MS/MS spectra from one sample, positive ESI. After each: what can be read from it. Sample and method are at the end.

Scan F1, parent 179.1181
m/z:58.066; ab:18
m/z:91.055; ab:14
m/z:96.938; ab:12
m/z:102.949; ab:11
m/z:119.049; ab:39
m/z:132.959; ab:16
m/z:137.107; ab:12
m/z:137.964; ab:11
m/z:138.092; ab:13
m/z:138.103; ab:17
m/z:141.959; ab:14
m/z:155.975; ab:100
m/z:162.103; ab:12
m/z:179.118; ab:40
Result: Losses from the precursor: C2H2O to 137.107. No confident formula. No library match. Elutes at 707 s.

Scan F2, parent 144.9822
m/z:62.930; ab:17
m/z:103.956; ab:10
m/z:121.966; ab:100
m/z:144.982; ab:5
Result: Likely inorganic or metal-containing ion. (p = 0.80). Elutes at 701 s.

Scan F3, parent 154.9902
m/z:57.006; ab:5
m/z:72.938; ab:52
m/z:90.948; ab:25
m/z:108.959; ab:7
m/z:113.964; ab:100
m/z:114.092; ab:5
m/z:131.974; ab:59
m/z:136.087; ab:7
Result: Likely inorganic or metal-containing ion. (p = 0.80). Elutes at 536 s.

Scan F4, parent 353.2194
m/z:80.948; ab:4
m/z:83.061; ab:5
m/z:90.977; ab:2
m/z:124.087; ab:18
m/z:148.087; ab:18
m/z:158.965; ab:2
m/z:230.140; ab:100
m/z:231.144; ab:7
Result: Tentative composition C18H25N8+. This ion alone may not settle the call. (p = 0.74). Elutes at 713 s.
Peak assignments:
  m/z 83.061 C4H7N2+
  m/z 124.087 C6H10N3+
  m/z 148.087 C8H10N3+
  m/z 230.140 C12H16N5+

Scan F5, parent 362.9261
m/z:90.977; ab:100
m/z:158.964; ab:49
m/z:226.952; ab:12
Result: Likely salt cluster ion: C5H5O10Na6+. (p = 0.94). Elutes at 707 s.

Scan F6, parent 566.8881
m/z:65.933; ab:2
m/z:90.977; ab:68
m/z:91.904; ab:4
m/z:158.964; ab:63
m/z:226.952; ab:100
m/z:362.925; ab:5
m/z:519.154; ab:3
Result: Likely inorganic or metal-containing ion. (p = 0.80). Elutes at 709 s.

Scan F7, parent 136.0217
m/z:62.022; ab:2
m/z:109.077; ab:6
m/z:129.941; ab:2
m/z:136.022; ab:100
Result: Tentative composition C7H6NS+. This scan alone may not settle the call. Elutes at 562 s.

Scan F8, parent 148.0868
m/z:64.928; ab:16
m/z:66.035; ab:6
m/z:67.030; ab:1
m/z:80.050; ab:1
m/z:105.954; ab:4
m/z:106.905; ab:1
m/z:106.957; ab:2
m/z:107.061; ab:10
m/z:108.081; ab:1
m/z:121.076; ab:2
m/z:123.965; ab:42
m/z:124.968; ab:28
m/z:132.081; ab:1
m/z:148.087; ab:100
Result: Tentative composition C8H10N3+. Elutes at 708 s.

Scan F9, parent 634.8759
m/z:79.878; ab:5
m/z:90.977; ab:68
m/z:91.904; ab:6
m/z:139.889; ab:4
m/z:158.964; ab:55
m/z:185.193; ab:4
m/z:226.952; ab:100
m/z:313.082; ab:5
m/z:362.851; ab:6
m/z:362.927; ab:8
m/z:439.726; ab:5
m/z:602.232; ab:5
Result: Likely inorganic or metal-containing ion. (p = 0.80). Elutes at 709 s.

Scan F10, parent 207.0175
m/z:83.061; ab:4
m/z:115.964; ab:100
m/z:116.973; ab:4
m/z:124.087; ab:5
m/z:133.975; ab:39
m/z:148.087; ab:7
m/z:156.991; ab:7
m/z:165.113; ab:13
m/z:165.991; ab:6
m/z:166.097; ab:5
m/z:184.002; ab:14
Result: No confident formula. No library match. Elutes at 535 s.

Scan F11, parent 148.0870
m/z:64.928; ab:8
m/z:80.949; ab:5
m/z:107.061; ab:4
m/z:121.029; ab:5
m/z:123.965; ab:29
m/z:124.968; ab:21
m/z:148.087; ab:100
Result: Tentative composition C8H10N3+. Elutes at 550 s.

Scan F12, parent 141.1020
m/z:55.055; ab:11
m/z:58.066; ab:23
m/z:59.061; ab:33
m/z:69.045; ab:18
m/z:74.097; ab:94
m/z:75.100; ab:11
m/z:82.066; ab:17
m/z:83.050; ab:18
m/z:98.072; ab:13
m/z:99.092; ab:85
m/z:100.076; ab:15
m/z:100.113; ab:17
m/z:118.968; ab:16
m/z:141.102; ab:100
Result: C7H13N2O+; most likely C7H12N2O as [M+H]+. No structure assigned. (p = 0.88). Elutes at 708 s.
Peak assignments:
  m/z 55.055 C4H7+
  m/z 58.066 C3H8N+
  m/z 59.061 C2H7N2+
  m/z 69.045 C3H5N2+
  m/z 74.097 C4H12N+
  m/z 82.066 C5H8N+
  m/z 83.050 C5H7O+
  m/z 99.092 C5H11N2+
  m/z 100.076 C5H10NO+
  m/z 141.102 C7H13N2O+ precursor

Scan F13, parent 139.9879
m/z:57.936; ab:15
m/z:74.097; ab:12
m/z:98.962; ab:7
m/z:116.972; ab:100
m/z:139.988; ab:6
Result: Likely inorganic or metal-containing ion. This scan alone may not settle the call. (p = 0.78). Elutes at 545 s.

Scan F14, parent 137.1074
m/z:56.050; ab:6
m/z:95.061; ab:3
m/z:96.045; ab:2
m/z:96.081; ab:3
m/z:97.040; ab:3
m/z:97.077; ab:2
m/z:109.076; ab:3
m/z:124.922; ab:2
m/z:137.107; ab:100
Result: Composition C8H13N2+; not identified further. This scan alone may not settle the call. (p = 0.95). Elutes at 704 s.
Peak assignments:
  m/z 56.050 C3H6N+
  m/z 95.061 C5H7N2+
  m/z 96.081 C6H10N+
  m/z 109.076 C6H9N2+
  m/z 137.107 C8H13N2+ precursor

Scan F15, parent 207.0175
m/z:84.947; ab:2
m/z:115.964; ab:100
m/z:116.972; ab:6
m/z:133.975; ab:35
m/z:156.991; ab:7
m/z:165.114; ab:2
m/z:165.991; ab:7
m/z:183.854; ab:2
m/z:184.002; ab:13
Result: Likely inorganic or metal-containing ion. This scan alone may not settle the call. (p = 0.78). Elutes at 576 s.

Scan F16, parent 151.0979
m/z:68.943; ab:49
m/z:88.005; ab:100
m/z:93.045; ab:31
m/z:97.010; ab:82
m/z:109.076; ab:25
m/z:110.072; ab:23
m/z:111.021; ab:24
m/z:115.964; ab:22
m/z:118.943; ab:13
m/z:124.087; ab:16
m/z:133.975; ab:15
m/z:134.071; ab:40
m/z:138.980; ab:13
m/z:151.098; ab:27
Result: Composition C7H11N4+; not identified further. This scan alone may not settle the call. Some main peaks are unassigned, so the spectrum may be mixed. Elutes at 712 s.

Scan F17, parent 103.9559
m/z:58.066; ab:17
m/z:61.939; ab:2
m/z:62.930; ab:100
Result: Likely inorganic or metal-containing ion. This scan alone may not settle the call. (p = 0.78). Elutes at 549 s.

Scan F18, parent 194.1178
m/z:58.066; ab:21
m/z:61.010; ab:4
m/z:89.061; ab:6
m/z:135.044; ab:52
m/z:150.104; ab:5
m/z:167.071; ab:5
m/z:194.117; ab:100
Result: Tentative composition C11H16NO2+. (p = 0.66). Elutes at 548 s.
Peak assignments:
  m/z 58.066 C3H8N+
  m/z 135.044 C8H7O2+
  m/z 150.104 C10H14O+•
  m/z 194.117 C11H16NO2+ precursor
Possible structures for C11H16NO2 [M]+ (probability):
  (3-carboxyphenyl)methyl-trimethylazanium, C[N+](C)(C)Cc1cccc(C(=O)O)c1: 0.47
  (4-carboxyphenyl)methyl-trimethylazanium, C[N+](C)(C)Cc1ccc(C(=O)O)cc1: 0.05
  none of these: 0.48

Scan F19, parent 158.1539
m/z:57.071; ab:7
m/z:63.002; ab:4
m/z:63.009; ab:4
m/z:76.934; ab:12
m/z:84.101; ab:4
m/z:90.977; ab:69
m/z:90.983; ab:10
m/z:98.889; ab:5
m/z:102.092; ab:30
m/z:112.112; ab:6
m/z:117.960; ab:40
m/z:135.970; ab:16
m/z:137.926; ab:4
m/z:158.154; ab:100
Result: C9H20NO+; most likely C9H19NO as [M+H]+. No structure assigned. Elutes at 536 s.

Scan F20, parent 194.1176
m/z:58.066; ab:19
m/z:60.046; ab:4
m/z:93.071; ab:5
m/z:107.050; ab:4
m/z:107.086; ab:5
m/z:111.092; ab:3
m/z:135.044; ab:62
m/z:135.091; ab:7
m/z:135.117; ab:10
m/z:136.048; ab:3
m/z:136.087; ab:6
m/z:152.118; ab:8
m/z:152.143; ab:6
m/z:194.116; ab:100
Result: C11H16NO2+; most likely C11H15NO2 as [M+H]+. No structure assigned. This scan alone may not settle the call. (p = 0.75). Elutes at 707 s.
Peak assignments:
  m/z 58.066 C3H8N+
  m/z 93.071 C7H9+
  m/z 107.050 C7H7O+
  m/z 107.086 C8H11+
  m/z 135.044 C8H7O2+
  m/z 135.117 C10H15+
  m/z 194.116 C11H16NO2+ precursor

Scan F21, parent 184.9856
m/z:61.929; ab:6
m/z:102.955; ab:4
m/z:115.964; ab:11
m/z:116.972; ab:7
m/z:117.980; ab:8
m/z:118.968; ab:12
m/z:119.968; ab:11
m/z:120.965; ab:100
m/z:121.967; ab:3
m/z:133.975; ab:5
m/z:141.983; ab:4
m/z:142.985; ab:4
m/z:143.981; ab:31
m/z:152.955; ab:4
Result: Likely inorganic or metal-containing ion. (p = 0.80). Elutes at 712 s.

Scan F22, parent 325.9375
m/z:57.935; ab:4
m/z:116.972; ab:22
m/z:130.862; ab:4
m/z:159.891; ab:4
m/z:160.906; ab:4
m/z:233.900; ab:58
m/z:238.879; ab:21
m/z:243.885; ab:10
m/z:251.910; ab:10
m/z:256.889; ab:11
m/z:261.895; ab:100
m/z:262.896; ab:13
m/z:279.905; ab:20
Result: Likely inorganic or metal-containing ion. (p = 0.80). Elutes at 579 s.

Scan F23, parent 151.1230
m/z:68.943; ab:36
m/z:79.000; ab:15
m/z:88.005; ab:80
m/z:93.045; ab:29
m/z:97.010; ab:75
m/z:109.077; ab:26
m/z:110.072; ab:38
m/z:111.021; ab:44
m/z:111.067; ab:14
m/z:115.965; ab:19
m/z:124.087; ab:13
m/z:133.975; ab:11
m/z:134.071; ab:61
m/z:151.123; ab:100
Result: Tentative composition C9H15N2+. This spectrum alone may not be enough to confirm it. Some main peaks are unassigned, so the spectrum may be mixed. Elutes at 711 s.

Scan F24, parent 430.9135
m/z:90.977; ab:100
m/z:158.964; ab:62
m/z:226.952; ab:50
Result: Likely salt cluster ion: C6H6O12Na7+. (p = 0.84). Elutes at 707 s.

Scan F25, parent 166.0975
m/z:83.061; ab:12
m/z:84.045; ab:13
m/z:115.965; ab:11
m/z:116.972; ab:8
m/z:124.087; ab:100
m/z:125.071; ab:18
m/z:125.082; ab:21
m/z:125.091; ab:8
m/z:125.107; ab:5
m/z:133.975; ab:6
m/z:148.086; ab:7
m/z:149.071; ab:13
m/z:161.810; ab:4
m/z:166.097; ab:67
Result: C8H12N3O+; most likely C8H11N3O as [M+H]+. No structure assigned. (p = 0.86). Elutes at 704 s.
Peak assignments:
  m/z 83.061 C4H7N2+
  m/z 84.045 C4H6NO+
  m/z 124.087 C6H10N3+
  m/z 125.071 C6H9N2O+
  m/z 148.086 C8H10N3+
  m/z 149.071 C8H9N2O+
  m/z 166.097 C8H12N3O+ precursor
Possible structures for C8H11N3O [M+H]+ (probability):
  N-(2,5-dimethylpyrimidin-4-yl)acetamide, CC(=O)Nc1nc(C)ncc1C (in silico): 0.09
  CC(=O)Nc1cnc(C)nc1C (in silico): 0.04
  CC(=O)Nc1nc(C)cnc1C (in silico): 0.04
  none of these: 0.83

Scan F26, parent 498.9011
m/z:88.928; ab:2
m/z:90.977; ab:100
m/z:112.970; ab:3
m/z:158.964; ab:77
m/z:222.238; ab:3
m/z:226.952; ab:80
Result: Likely salt cluster ion: C7H3O10F6Na6+. (p = 0.96). Elutes at 709 s.

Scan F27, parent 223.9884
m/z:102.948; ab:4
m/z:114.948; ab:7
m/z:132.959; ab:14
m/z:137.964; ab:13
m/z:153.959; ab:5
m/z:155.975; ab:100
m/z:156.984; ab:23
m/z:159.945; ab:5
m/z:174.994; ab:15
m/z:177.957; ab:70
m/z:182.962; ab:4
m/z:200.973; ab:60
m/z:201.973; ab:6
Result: Likely inorganic or metal-containing ion. (p = 0.80). Elutes at 711 s.

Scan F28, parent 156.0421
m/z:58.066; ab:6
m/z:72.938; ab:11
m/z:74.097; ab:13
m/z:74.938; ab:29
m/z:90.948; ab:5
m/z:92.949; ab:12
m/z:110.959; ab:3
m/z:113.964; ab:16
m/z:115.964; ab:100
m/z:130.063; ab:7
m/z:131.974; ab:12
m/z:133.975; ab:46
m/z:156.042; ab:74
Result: Likely inorganic or metal-containing ion. (p = 0.80). Elutes at 711 s.

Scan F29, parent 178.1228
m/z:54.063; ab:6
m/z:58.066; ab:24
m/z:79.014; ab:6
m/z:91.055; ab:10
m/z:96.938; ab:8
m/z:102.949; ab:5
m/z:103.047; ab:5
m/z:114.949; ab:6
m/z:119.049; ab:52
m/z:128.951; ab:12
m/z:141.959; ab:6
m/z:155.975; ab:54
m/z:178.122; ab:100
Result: Composition C11H16NO+; not identified further. Elutes at 537 s.

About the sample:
MS platform: Q Exactive
Sample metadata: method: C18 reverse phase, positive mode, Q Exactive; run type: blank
Title: ONR Primary - Stool and Plasma
